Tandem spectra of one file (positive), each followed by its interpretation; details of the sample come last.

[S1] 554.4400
133.088 100
89.059 46
327.202 39
211.244 16 C15H31+
177.106 12
85.104 11
538.433 11
97.099 10
510.741 10
283.173 10
396.305 10
299.292 9 C19H39O2+
285.131 9 C14H21O6+
97.108 8
135.099 8
117.092 7 C6H13O2+
151.081 7
537.446 7
239.146 7
248.149 7 C11H22NO5+
353.223 7
449.396 7 C29H53O3+
117.098 7
133.047 7
87.047 6
429.172 6
141.169 6
526.361 6
546.780 6
83.083 6
212.256 6
428.168 6
127.155 5
208.027 5
331.090 5
428.132 5
Which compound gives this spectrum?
Tentative composition C32H60NO6+. This scan alone may not settle the call. Retention 12.0 min.

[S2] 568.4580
133.087 100
89.060 61
177.114 26
327.200 14
89.068 9
551.452 9
221.137 6
131.071 6 C6H11O3+
221.145 6
507.429 5
239.158 5
99.119 5
313.306 5
552.463 5
134.089 5
127.147 4 C9H19+
73.065 4
117.091 4
113.130 3
310.193 3
313.330 3
141.166 3
135.107 3
477.255 3
71.086 3
305.194 3
283.182 2
357.337 2
314.313 2
457.348 2
225.251 2
83.090 2
552.236 2
131.066 2
312.296 2
314.331 2
Annotation?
Tentative composition C33H62NO6+. This spectrum alone may not be enough to confirm it. Retention 12.3 min.

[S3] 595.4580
133.086 100
89.061 55
177.107 32
177.116 31
313.313 21 C20H41O2+
551.457 20
327.215 17 C18H31O5+
319.318 16
101.061 16
117.093 16
131.068 13
340.353 13
125.133 12 C9H17+
83.093 11
111.118 11 C8H15+
295.179 11
380.256 10
221.139 10
340.371 10
117.087 9
215.154 8
222.147 7
207.073 7
513.184 7
273.103 7
484.288 7
549.406 7
555.226 7
585.222 7
223.892 6
69.071 6 C5H9+
135.099 6
283.257 6
312.315 6
550.930 6
351.280 6
What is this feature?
Tentative composition C35H63O7+. Retention 12.4 min.

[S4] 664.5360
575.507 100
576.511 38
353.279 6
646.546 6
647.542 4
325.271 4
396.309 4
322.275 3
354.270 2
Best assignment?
Likely inorganic or metal-containing ion. Retention 12.4 min.

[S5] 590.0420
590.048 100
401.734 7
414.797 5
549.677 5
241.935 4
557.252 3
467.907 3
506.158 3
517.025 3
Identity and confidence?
Likely inorganic or metal-containing ion. Retention 14.5 min.

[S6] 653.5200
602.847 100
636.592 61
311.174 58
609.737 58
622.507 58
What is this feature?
Likely inorganic or metal-containing ion. Retention 15.2 min.

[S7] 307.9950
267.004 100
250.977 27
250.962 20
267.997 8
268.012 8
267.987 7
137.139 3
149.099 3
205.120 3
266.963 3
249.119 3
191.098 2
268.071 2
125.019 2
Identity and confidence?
Likely siloxane background ion. Retention 15.8 min.

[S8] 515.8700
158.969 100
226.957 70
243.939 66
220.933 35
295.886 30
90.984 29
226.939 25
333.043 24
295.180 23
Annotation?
Likely inorganic or metal-containing ion. Retention 16.5 min.

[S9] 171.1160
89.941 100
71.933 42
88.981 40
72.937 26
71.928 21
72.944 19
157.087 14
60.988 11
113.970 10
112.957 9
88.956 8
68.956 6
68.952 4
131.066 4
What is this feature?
Likely inorganic or metal-containing ion. Retention 16.7 min.

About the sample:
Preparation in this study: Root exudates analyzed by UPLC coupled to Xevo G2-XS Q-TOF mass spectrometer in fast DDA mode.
Run type: pooled QC
Study: CoverCrop RootExudates LCMS/MS DDA
